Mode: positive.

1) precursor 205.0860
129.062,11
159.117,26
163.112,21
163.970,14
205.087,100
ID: Best ion formula, uncertain: C12H13O3+. This scan alone may not settle the call. RT = 22.3 min

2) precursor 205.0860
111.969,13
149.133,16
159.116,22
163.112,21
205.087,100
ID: Ion formula C12H13O3+; adduct and structure open. This scan alone may not settle the call. RT = 21.4 min

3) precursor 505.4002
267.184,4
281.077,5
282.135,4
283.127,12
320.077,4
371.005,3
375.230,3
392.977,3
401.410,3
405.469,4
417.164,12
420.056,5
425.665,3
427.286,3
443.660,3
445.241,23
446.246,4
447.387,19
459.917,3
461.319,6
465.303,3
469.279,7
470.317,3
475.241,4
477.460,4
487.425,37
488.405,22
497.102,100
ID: Best ion formula, uncertain: C30H53N2O4+. This scan alone may not settle the call. Some main peaks are unassigned, so the spectrum may be mixed. RT = 22.3 min

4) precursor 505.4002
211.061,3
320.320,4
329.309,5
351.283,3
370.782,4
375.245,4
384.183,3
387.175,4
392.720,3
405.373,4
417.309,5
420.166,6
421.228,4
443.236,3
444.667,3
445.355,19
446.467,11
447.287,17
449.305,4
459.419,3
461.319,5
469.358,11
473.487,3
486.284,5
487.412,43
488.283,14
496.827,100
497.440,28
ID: Best ion formula, uncertain: C30H53N2O4+. This scan alone may not settle the call. Some main peaks are unassigned, so the spectrum may be mixed. RT = 21.7 min

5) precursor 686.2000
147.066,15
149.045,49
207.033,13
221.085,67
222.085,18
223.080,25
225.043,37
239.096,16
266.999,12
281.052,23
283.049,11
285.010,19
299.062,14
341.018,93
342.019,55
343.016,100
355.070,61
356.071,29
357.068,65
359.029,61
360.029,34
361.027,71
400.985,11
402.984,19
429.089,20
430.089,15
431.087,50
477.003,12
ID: Small ions: 149.045 C5H9O5+, 147.066 C6H11O4+. RT = 21.6 min

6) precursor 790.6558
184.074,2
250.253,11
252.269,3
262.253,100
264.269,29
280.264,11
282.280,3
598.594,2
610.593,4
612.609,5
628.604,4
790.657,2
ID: Tentatively the lipid HexCer 42:3;O2 (C48H89NO8, [M+H-H2O]+). Estimated probability 0.57. RT = 22.4 min.
Peak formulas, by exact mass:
- 250.253 C17H32N+
- 262.253 C18H32N+
- 264.269 C18H34N+
- 280.264 C18H34NO+
- 612.609 C42H78NO+
- 628.604 C42H78NO2+
- 790.657 C48H88NO7+ (precursor)

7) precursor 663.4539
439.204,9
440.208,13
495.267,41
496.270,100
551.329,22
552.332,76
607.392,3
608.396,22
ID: Likely Tris(2,4-di-tert-butylphenyl)phosphate, CC(C)(C)c1ccc(OP(=O)(Oc2ccc(C(C)(C)C)cc2C(C)(C)C)Oc2ccc(C(C)(C)C)cc2C(C)(C)C)c(C(C)(C)C)c1 (C42H63O4P, [M+H]+). RT = 21.1 min

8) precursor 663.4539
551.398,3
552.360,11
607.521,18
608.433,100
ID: Ion formula C42H64O4P+; adduct and structure open. This scan alone may not settle the call. RT = 21.1 min

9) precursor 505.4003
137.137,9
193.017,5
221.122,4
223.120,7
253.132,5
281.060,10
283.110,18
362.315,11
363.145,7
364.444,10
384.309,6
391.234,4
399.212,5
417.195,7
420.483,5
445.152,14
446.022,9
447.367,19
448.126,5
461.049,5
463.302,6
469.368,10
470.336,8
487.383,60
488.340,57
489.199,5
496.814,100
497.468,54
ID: Best ion formula, uncertain: C30H53N2O4+. This scan alone may not settle the call. RT = 21.5 min

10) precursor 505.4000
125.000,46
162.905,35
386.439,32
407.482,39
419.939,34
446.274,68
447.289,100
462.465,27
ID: Best ion formula, uncertain: C30H53N2O4+. This scan alone may not settle the call. RT = 22.0 min

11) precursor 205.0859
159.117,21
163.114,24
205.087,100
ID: Best ion formula, uncertain: C12H13O3+. This scan alone may not settle the call. RT = 22.1 min

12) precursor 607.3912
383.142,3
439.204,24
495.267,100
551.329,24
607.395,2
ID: C38H56O4P+; most likely C38H55O4P as [M+H]+. No structure assigned. Estimated probability 0.88. RT = 21.1 min.
Ranked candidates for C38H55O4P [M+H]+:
- 16% CC(C)(C)c1ccc(OP(=O)(Oc2ccc(C(C)(C)C)cc2C(C)(C)C)Oc2ccc(C(C)(C)C)cc2C(C)(C)C)cc1 (in silico)
- 4% (2-tert-butylphenyl) bis(2,4-ditert-butylphenyl) phosphate, CC(C)(C)c1ccc(OP(=O)(Oc2ccccc2C(C)(C)C)Oc2ccc(C(C)(C)C)cc2C(C)(C)C)c(C(C)(C)C)c1
- 80% none of these
Peak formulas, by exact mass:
- 439.204 C26H32O4P+
- 495.267 C30H40O4P+
- 551.329 C34H48O4P+
- 607.395 C38H56O4P+ (precursor)

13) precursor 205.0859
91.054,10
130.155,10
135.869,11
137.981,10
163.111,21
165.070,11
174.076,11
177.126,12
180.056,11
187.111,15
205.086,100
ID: Best ion formula, uncertain: C12H13O3+. This scan alone may not settle the call. RT = 21.7 min

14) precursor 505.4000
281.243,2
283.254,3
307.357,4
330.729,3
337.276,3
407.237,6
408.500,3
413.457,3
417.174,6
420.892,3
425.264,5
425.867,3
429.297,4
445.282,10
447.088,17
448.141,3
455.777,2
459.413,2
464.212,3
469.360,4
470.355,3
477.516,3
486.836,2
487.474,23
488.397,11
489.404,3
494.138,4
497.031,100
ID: Best ion formula, uncertain: C30H53N2O4+. This scan alone may not settle the call. Some main peaks are unassigned, so the spectrum may be mixed. RT = 22.1 min

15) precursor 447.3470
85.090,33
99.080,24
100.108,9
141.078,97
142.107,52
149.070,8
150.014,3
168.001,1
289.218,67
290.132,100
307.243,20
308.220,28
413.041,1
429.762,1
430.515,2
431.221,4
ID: Best ion formula, uncertain: C28H47O4+. This scan alone may not settle the call. Some main peaks are unassigned, so the spectrum may be mixed. RT = 22.3 min

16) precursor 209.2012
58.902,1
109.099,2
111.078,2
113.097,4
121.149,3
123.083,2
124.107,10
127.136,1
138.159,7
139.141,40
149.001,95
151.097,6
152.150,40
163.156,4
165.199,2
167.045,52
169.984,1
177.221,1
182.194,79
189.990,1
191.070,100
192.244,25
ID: Ion formula C13H25N2+; adduct and structure open. This scan alone may not settle the call. Some main peaks are unassigned, so the spectrum may be mixed. RT = 22.4 min

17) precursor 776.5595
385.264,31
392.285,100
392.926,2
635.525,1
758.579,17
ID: Best ion formula, uncertain: C45H79NO7P+. Estimated probability 0.65. RT = 21.3 min

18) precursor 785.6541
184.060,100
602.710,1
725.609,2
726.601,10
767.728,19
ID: Best ion formula, uncertain: C45H90N2O6P+. RT = 21.9 min

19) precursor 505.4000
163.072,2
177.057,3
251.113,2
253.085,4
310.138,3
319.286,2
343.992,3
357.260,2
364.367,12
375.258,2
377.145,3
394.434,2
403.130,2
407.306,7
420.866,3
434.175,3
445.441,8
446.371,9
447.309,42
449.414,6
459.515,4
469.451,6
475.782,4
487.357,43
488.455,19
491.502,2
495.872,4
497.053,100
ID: Best ion formula, uncertain: C30H53N2O4+. This scan alone may not settle the call. Some main peaks are unassigned, so the spectrum may be mixed. RT = 22.0 min

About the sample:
Instrument: LTQ Velos ETD
Method: LC-MS/MS lipidomics, positive mode
Run type: pooled QC
Project: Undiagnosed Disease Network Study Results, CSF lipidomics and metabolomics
Tags: metabolomics, lipidomics, rare disease, cerebrospinal fluid, undiagnosed diseases
